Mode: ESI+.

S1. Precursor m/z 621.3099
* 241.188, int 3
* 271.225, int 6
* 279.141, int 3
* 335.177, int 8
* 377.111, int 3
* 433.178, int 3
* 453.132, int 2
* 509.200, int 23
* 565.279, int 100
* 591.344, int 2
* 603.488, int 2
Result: The ion is C33H51O7P2+. A better scan would help confirm this. Observed at 13.1 min.

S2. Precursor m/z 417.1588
* 119.086, int 100 = C9H11+
* 120.089, int 7
* 296.331, int 28
* 297.335, int 6
* 298.347, int 5
* 417.157, int 6 = precursor
Result: Ion formula probably C19H31O6P2+. A better scan would help confirm this. (p = 0.73). Observed at 13.1 min.
Candidates for C19H30O6P2 [M+H]+, with the chance of each: CC(C)(C)c1ccc(OP2OCC3(COP(O)OC3)CO2)c(C(C)(C)C)c1, p=0.36; not listed, p=0.64

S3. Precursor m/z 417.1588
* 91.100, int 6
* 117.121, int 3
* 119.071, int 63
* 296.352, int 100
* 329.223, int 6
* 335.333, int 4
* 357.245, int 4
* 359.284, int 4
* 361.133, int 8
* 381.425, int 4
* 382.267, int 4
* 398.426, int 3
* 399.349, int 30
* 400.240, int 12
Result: Ion formula probably C19H31O6P2+. A better scan would help confirm this. Observed at 13.1 min.

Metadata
Source: Homo sapiens
MS platform: LTQ Orbitrap Velos
Preparation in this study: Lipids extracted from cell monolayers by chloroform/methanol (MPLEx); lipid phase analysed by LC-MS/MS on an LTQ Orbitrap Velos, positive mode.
Treatment: mock infection (no virus)
Extract: chloroform/methanol lipid phase (MPLEx)
Material: hepatocarcinoma cell line cells
Time: 72 h
Method: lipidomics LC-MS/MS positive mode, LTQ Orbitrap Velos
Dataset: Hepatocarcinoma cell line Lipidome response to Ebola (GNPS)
Tags: omics, lipidomics, Ebola
